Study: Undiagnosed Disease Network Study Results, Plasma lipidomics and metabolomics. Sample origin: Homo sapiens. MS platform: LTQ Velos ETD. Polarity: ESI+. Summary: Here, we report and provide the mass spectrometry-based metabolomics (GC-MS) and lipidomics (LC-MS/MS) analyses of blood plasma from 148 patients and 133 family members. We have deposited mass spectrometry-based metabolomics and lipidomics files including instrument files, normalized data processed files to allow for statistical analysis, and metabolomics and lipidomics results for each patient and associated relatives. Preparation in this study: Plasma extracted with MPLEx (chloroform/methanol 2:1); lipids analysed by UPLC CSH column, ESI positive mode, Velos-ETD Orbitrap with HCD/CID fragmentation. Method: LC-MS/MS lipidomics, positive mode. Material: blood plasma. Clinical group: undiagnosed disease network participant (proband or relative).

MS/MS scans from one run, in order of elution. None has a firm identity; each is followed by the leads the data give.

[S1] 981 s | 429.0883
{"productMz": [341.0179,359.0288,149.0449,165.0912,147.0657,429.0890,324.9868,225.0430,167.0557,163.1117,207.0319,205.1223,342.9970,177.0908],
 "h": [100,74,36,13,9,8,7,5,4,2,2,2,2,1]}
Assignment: Likely siloxane background ion.

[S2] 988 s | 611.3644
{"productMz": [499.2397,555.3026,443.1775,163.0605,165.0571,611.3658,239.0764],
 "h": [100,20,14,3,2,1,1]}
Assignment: Tentative composition C40H52O3P+. Likely class: Benzene and substituted derivatives.
Peak assignments: 443.1775 C28H28O3P+; 499.2397 C32H36O3P+; 555.3026 C36H44O3P+; 611.3658 C40H52O3P+ precursor
Chance of each structure for C40H51O3P [M+H]+: 0.10 CC(C)(C)c1ccc(OP(Oc2ccc(-c3ccccc3)cc2)Oc2ccc(C(C)(C)C)cc2C(C)(C)C)c(C(C)(C)C)c1 (in silico); 0.90 not listed

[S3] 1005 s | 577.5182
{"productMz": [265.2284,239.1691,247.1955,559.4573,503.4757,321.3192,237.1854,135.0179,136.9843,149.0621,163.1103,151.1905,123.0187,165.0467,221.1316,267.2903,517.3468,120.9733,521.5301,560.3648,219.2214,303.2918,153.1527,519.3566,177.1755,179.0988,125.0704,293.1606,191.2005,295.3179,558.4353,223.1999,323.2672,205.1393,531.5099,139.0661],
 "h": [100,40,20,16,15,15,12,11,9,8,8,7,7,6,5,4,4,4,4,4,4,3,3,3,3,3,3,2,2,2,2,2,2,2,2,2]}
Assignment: Composition C37H69O4+; not identified further. This scan alone may not settle the call. Some main peaks are unassigned, so the spectrum may be mixed.

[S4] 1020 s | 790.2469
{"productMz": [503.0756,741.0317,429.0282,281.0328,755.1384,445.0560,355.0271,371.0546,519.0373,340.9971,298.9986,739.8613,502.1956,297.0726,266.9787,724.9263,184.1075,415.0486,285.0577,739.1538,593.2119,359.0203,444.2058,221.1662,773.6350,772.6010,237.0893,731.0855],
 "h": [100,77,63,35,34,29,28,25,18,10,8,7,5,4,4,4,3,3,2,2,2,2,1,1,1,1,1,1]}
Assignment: Likely siloxane background ion. This scan alone may not settle the call.

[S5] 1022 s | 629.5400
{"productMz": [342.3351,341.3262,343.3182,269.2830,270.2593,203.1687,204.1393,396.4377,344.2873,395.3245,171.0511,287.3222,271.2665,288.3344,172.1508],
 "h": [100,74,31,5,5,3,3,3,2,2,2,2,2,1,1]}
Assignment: Tentative composition C41H71O4+. What was isolated is the M+2 isotope of that ion.

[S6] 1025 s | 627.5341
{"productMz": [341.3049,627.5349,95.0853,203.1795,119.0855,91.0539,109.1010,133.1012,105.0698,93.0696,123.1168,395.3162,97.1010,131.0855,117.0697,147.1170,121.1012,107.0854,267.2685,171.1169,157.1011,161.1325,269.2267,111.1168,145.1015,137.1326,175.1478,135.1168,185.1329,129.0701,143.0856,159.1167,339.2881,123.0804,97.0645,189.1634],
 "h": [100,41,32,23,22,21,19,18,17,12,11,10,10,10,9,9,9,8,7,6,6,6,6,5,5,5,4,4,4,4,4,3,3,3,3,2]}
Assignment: Tentative composition C41H71O4+.
Peak assignments: 91.0539 C7H7+; 93.0696 C7H9+; 95.0853 C7H11+; 97.1010 C7H13+; 105.0698 C8H9+; 107.0854 C8H11+; 109.1010 C8H13+; 111.1168 C8H15+; 117.0697 C9H9+; 119.0855 C9H11+; 121.1012 C9H13+; 123.1168 C9H15+; 131.0855 C10H11+; 133.1012 C10H13+; 135.1168 C10H15+; 137.1326 C10H17+; 145.1015 C11H13+; 147.1170 C11H15+; 157.1011 C12H13+; 161.1325 C12H17+; 171.1169 C13H15+; 175.1478 C13H19+; 203.1795 C15H23+; 267.2685 C18H35O+; 269.2267 C20H29+; 341.3049 C21H41O3+; 395.3162 C24H43O4+; 627.5349 C41H71O4+ precursor

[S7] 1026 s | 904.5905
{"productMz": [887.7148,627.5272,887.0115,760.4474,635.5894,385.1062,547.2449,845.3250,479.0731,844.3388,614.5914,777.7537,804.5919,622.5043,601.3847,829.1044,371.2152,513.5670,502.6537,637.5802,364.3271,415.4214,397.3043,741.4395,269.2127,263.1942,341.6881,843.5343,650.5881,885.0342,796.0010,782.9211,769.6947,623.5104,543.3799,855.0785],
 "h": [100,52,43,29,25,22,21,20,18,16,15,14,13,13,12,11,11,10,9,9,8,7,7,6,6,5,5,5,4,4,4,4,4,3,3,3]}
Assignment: Tentative composition C47H87NO13P+.

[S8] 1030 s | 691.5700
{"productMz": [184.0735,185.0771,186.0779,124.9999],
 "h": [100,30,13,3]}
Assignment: Likely formula C38H79N2O6P ([M+H]+, ion C38H80N2O6P+). Likely class: Sphingolipids. This scan alone may not settle the call.
Peak assignments: 184.0735 C5H15NO4P+

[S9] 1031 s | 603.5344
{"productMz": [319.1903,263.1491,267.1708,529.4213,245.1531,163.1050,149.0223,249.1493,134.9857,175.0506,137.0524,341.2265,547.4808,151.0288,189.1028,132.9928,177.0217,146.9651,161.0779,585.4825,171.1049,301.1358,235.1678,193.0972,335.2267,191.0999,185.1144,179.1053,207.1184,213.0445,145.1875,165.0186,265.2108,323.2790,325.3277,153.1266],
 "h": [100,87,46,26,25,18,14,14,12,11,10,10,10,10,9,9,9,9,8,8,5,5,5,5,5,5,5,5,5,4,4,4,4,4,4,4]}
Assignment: Composition C39H71O4+; not identified further. This scan alone may not settle the call.

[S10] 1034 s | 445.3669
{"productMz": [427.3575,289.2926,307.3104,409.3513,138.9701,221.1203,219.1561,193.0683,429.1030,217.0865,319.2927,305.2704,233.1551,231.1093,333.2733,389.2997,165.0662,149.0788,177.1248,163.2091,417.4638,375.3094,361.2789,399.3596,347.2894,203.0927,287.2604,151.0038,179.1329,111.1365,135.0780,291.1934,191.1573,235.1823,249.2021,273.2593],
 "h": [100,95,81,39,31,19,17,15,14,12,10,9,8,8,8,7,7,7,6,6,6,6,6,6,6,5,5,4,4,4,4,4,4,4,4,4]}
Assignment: Tentative composition C29H49O3+. Some main peaks are unassigned, so the spectrum may be mixed.

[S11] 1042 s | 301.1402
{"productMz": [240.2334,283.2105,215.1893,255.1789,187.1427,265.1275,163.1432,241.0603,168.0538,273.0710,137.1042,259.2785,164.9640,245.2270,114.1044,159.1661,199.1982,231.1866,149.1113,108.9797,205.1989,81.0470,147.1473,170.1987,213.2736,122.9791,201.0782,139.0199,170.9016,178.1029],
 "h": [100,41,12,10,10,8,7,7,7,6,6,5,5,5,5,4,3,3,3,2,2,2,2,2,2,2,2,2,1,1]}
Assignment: Composition C16H22NaO4+; not identified further. This ion alone may not settle the call.

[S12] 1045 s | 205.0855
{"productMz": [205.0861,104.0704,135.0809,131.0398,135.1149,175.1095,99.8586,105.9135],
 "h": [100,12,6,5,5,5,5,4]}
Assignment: Tentative composition C12H13O3+. This scan alone may not settle the call.

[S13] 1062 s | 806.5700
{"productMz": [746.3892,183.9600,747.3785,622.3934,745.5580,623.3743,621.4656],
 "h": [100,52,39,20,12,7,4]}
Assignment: Tentative composition C46H81NO8P+. This scan alone may not settle the call. Some main peaks are unassigned, so the spectrum may be mixed.

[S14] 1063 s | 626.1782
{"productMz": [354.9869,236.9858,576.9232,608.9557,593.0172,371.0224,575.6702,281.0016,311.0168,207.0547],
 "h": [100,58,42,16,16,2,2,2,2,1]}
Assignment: Likely siloxane background ion. This scan alone may not settle the call.

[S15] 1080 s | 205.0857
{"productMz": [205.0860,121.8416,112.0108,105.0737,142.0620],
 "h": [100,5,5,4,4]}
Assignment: Tentative composition C12H13O3+. This scan alone may not settle the call.

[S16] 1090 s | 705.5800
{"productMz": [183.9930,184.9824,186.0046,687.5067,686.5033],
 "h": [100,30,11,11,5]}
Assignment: Tentative composition C40H82O7P+. This scan alone may not settle the call.
